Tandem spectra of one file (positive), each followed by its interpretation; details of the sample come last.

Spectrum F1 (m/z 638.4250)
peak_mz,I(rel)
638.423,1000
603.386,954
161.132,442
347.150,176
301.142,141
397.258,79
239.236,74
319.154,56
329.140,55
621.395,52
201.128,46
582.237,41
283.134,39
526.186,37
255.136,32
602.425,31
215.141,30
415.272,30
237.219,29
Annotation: Fragments with one fitting formula: 161.132 C12H17+. RT = 3.6 min

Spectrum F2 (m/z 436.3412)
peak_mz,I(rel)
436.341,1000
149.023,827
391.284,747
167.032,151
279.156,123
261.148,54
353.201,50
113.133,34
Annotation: Best ion formula, uncertain: C26H46NO4+. This spectrum alone may not be enough to confirm it. Confidence 0.66. RT = 5.4 min.
Peak assignments: 113.133 = C8H17+; 149.023 = C8H5O3+; 391.284 = C24H39O4+ (loss of C2H7N); 436.341 = precursor

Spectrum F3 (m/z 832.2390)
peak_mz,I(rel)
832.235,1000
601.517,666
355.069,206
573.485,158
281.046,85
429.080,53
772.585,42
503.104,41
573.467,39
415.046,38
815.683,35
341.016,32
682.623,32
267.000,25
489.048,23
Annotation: Reads as siloxane background ion. A better scan would help confirm this. Confidence 0.93. RT = 9.2 min

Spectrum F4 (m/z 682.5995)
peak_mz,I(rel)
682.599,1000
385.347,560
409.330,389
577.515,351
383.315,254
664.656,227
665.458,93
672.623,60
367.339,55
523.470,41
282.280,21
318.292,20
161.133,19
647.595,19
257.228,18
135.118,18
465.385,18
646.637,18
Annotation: Best ion formula, uncertain: C41H80NO6+. RT = 8.8 min

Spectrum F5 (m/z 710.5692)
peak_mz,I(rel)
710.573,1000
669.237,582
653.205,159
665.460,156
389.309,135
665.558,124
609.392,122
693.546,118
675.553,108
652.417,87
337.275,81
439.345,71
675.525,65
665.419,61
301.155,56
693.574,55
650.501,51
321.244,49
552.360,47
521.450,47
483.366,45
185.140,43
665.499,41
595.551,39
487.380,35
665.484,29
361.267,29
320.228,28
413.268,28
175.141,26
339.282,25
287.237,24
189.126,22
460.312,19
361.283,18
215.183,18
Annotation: Best ion formula, uncertain: C45H76NO5+. RT = 7.5 min

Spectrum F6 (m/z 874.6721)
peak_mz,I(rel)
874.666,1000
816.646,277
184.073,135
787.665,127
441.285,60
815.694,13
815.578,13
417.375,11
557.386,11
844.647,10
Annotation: Best ion formula, uncertain: C52H93NO7P+. RT = 7.7 min

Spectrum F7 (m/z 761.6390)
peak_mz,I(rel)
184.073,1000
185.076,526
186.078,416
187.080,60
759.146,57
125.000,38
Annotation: Likely the lipid SM 38:1;O2 (C43H87N2O6P, [M+H]+). The selected precursor is its M+2 isotope peak. Confidence 0.86. RT = 6.2 min

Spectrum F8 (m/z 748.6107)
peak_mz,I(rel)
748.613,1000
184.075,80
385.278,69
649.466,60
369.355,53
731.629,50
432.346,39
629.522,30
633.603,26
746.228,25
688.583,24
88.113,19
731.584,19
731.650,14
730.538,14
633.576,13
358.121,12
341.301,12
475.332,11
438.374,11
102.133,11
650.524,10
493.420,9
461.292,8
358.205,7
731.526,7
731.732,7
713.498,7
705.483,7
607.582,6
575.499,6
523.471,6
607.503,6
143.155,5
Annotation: Mass differences fit NH3 to 731.584. Fragments with one fitting formula: 143.155 C8H19N2+, 88.113 C5H14N+. RT = 8.9 min

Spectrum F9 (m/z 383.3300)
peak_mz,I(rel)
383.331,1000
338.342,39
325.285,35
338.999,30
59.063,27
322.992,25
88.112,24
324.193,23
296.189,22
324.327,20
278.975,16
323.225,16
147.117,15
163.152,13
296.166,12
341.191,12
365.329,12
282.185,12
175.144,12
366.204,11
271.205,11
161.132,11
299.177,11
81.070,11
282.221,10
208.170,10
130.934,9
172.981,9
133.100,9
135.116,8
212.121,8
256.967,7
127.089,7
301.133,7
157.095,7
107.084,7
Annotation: Fragments with one fitting formula: 147.117 C11H15+, 135.116 C10H15+, 88.112 C5H14N+, 81.070 C6H9+. RT = 4.4 min

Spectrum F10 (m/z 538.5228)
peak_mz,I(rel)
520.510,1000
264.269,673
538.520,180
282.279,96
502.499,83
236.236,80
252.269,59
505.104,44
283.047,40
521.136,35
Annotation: Tentatively the lipid Cer 34:1;O2 (C34H67NO3, [M+H]+). Confidence 0.65. RT = 6.8 min.
Peak assignments: 252.269 = C17H34N+; 264.269 = C18H34N+; 282.279 = C18H36NO+; 502.499 = C34H64NO+ (loss of 2 H2O); 520.510 = C34H66NO2+ (loss of H2O); 538.520 = precursor

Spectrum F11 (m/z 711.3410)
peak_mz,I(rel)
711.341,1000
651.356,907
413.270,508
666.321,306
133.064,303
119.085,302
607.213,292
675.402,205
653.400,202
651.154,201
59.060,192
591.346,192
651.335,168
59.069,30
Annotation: Mass differences fit CH3NO to 666.321. Fragments with one fitting formula: 119.085 C9H11+, 59.060 C2H7N2+. RT = 3.7 min

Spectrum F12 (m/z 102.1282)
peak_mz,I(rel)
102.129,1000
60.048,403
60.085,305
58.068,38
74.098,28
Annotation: Best ion formula, uncertain: C6H16N+. RT = 5.4 min

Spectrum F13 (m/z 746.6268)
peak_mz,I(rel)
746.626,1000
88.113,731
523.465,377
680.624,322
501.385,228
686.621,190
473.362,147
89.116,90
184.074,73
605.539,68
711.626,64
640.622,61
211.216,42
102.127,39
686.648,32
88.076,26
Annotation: The ion is C46H84NO6+. Likely class: Glycerolipids. A better scan would help confirm this. Confidence 0.93. RT = 9.2 min.
Peak assignments: 473.362 = C30H49O4+; 501.385 = C31H51NO4+•; 680.624 = C42H82NO5+ (loss of C4H2O); 686.621 = C45H82O4+•; 746.626 = precursor

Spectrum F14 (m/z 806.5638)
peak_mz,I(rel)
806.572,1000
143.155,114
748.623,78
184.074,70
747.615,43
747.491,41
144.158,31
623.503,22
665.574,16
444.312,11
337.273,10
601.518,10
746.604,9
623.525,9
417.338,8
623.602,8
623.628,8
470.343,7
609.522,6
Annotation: Mass differences fit C3H9N to 747.491. Fragments with one fitting formula: 143.155 C8H19N2+. RT = 7.5 min

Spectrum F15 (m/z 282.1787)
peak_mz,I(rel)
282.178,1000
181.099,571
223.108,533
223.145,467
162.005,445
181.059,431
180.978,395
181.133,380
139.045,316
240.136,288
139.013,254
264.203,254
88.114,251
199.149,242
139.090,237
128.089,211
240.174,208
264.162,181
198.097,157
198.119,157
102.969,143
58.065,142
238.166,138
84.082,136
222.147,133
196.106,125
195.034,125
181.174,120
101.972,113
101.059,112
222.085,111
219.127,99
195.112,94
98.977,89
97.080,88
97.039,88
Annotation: Fragments with one fitting formula: 84.082 C5H10N+, 58.065 C3H8N+. Possible markers: 84.082 (lysine or pipecolate immonium). RT = 4.4 min

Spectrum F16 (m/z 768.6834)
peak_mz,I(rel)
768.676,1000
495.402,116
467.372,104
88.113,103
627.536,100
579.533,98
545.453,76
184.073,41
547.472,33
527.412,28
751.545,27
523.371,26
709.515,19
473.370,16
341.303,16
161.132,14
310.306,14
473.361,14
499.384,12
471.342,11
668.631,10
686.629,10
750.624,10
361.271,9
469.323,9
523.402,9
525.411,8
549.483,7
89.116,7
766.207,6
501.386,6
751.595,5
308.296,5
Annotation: Fragments with one fitting formula: 161.132 C12H17+, 88.113 C5H14N+. RT = 8.7 min

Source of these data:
Species: Homo sapiens
Clinical group: healthy control
Treatment: peak exercise
Material: plasma
Method: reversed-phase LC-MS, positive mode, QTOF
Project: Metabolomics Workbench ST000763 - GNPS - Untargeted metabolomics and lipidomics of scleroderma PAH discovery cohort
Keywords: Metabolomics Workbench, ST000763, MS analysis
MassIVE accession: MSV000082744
